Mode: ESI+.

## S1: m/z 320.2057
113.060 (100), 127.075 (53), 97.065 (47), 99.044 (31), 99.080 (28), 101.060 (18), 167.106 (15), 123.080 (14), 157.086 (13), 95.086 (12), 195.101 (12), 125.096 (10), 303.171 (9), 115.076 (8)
Candidate ion formulas, none certain: C15H30NO6+ (89% of fragment height). If C15H30NO6+: assigned ions: 167.106 C10H15O2+, 157.086 C8H13O3+, 127.075 C7H11O2+, 125.096 C8H13O+, 123.080 C8H11O+, 115.076 C6H11O2+, 113.060 C6H9O2+, 101.060 C5H9O2+, 99.080 C6H11O+, 99.044 C5H7O2+, 97.065 C6H9O+, 95.086 C7H11+. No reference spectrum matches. Observed at 321 s.

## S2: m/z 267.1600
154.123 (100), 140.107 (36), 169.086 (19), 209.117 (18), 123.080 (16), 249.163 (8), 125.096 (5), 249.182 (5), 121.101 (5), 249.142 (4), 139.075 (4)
Likely formula C15H22O4 ([M+H]+, ion C15H23O4+). Observed at 322 s.

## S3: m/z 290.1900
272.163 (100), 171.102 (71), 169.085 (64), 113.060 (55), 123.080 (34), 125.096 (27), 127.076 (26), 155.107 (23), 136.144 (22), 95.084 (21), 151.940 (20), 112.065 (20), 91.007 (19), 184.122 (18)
Fragments with one fitting formula: 127.076 C7H11O2+, 125.096 C8H13O+. No formula scored well. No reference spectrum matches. Observed at 318 s.

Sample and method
Species: Homo sapiens
MS platform: LTQ Orbitrap Velos
Treatment: icMERS-CoV infection
Method: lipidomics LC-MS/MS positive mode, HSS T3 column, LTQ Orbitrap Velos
Time: 36 h
Material: primary human airway epithelial cells
Study: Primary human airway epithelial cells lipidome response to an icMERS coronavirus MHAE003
